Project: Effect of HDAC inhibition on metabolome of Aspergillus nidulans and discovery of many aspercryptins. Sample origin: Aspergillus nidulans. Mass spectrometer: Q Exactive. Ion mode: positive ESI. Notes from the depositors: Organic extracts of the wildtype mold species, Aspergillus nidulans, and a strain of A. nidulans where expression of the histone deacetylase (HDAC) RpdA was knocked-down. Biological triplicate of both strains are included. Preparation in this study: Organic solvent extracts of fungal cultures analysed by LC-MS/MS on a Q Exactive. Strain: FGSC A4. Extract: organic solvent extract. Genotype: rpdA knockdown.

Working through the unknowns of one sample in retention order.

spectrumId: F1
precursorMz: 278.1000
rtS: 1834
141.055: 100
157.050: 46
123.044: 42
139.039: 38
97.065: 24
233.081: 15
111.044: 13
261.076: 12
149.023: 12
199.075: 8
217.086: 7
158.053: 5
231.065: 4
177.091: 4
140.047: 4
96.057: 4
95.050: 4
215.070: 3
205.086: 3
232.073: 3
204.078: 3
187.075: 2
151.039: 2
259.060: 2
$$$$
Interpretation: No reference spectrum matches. Formula candidates: C12H17NNaO5+ 0.12. Low-mass fragments fit 123.044 C7H7O2+, 111.044 C6H7O2+, 97.065 C6H9O+.

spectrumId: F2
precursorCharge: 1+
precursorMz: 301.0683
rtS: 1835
283.058: 100 (C14H12NaO5+)
301.069: 54 (C14H14NaO6+ (precursor))
133.026: 42 (C6H6NaO2+)
161.021: 10 (C7H6NaO3+)
239.068: 9 (C13H12NaO3+)
260.092: 4
259.097: 3
284.061: 3
162.029: 3
255.063: 2
123.044: 2
$$$$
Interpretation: Likely formula C14H14O6 ([M+Na]+, ion C14H14NaO6+).

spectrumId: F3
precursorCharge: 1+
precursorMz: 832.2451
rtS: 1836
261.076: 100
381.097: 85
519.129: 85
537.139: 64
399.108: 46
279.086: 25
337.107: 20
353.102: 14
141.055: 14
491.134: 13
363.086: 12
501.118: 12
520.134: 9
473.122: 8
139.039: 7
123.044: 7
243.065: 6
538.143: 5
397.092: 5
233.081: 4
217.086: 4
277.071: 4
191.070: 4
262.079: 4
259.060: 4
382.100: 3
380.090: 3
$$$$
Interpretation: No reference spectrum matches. No confident formula. Low-mass fragments fit 139.039 C7H7O3+, 123.044 C7H7O2+.

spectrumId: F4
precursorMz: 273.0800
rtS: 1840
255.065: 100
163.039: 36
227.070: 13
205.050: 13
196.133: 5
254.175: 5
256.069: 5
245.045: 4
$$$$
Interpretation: Likely calcium adduct ion: CaC14H17O3+.

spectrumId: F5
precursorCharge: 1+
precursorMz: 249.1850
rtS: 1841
161.096: 100 (C11H13O+)
176.120: 20 (C12H16O+•)
118.078: 16 (C9H10+•)
150.068: 13 (C9H10O2+•)
249.185: 11 (C16H25O2+ (precursor))
160.125: 11 (C12H16+•)
221.117: 6
231.065: 4
133.101: 4
162.099: 3
139.039: 3
221.081: 3
203.070: 2
$$$$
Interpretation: Likely formula C16H24O2 ([M+H]+, ion C16H25O2+).

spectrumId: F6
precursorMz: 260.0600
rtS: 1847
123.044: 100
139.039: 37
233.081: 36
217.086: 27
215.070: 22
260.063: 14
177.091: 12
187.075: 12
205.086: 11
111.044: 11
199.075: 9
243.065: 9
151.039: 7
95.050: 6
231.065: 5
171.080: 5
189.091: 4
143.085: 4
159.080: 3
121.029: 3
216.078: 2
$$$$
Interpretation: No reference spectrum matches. No confident formula. Low-mass fragments fit 111.044 C6H7O2+, 95.050 C6H7O+.

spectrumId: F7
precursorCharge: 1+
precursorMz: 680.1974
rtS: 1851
357.097: 100 (C19H17O7+)
385.092: 17 (C20H17O8+)
261.076: 13 (C14H13O5+)
358.100: 5
279.086: 3
$$$$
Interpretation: Likely formula C34H30O14 ([M+NH4]+, ion C34H34NO14+).

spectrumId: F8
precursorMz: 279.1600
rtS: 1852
141.054: 100 (C7H9O3+)
139.039: 35 (C7H7O3+)
123.044: 35 (C7H7O2+)
97.065: 24 (C6H9O+)
149.023: 14 (C8H5O3+)
111.044: 12 (C6H7O2+)
261.076: 9
199.075: 8 (C13H11O2+)
233.081: 8
217.086: 7 (C13H13O3+)
96.057: 4
95.050: 3
215.070: 3
142.058: 3
177.091: 3
140.047: 3
205.086: 2
$$$$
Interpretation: Likely formula C16H22O4 ([M+H]+, ion C16H23O4+).
Possible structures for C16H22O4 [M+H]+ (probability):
- Dibutyl terephthalate, CCCCOC(=O)c1ccc(C(=O)OCCCC)cc1 0.10
- dibutyl benzene-1,3-dicarboxylate, CCCCOC(=O)c1cccc(C(=O)OCCCC)c1 0.04
- not listed 0.86
